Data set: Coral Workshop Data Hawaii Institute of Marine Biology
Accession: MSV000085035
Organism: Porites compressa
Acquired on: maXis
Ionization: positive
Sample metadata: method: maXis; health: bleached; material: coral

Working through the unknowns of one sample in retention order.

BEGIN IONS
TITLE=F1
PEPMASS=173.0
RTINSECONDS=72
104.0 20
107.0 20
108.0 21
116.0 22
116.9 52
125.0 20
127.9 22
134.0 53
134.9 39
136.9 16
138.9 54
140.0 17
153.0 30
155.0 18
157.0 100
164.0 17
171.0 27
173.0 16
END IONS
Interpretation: Likely inorganic or metal-containing ion.

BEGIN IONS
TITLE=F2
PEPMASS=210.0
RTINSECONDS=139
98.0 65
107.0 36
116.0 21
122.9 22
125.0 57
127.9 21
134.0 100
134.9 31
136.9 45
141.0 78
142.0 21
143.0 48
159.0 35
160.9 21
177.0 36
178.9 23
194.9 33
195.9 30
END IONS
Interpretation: Likely inorganic or metal-containing ion.

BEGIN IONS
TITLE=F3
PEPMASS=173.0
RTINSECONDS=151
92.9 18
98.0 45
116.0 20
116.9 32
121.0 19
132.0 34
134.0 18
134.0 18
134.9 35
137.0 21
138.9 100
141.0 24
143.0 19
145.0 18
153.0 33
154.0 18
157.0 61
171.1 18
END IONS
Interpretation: Likely inorganic or metal-containing ion.

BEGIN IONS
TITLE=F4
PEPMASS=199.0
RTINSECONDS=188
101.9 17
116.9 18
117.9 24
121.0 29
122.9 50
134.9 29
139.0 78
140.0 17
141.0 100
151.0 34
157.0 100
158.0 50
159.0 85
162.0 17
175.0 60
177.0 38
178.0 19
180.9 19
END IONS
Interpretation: Likely inorganic or metal-containing ion.

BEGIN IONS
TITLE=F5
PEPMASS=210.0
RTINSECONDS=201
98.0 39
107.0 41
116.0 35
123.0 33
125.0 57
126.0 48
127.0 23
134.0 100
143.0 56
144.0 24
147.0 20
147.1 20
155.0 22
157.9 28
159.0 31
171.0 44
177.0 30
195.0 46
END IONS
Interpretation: Likely inorganic or metal-containing ion.

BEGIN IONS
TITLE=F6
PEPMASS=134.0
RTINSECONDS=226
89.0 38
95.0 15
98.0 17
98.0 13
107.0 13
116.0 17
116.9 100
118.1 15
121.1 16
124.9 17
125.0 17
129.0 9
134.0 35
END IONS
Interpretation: Likely inorganic or metal-containing ion.

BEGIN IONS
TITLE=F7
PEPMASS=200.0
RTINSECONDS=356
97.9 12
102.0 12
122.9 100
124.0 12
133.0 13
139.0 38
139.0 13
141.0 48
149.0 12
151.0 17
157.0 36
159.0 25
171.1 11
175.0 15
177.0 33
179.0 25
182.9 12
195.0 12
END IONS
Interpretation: Likely inorganic or metal-containing ion.

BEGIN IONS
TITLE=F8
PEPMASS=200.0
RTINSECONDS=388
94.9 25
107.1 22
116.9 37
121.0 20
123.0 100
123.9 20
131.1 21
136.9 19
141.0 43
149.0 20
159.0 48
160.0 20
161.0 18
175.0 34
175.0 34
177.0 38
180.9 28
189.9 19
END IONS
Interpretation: Likely inorganic or metal-containing ion.

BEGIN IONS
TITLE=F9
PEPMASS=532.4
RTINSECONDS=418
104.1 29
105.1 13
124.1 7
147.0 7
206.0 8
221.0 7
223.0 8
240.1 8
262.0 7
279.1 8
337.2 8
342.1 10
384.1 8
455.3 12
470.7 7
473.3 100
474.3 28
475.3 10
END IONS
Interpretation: Ion formula probably C28H54NO8+. This spectrum alone may not be enough to confirm it.

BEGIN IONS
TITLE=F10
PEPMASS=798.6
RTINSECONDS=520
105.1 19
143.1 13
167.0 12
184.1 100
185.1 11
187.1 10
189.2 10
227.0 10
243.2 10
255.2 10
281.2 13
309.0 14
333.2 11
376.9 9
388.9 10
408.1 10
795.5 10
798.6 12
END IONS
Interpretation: Ion formula probably C44H81NO9P+.

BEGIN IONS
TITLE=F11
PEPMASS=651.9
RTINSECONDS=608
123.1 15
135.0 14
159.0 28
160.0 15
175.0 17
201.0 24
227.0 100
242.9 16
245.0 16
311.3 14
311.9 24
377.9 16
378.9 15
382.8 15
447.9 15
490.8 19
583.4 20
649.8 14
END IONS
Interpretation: Likely inorganic or metal-containing ion.

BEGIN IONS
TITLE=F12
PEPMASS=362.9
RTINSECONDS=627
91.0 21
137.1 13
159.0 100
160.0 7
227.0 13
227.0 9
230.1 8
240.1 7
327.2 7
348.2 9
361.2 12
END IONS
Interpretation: Likely inorganic or metal-containing ion.

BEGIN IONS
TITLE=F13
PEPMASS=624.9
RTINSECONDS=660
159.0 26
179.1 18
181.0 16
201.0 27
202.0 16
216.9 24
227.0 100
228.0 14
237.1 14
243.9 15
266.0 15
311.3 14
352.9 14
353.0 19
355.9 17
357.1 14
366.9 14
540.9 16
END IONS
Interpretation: Likely inorganic or metal-containing ion.

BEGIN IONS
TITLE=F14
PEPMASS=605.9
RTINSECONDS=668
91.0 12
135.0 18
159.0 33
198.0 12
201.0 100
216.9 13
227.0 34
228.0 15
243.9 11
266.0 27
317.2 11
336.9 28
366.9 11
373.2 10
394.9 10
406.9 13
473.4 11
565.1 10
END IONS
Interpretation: Likely inorganic or metal-containing ion.

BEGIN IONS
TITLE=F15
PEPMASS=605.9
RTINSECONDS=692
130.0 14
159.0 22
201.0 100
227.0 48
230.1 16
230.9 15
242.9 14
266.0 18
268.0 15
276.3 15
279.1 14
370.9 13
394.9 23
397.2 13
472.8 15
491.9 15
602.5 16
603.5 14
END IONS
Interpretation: Likely inorganic or metal-containing ion.
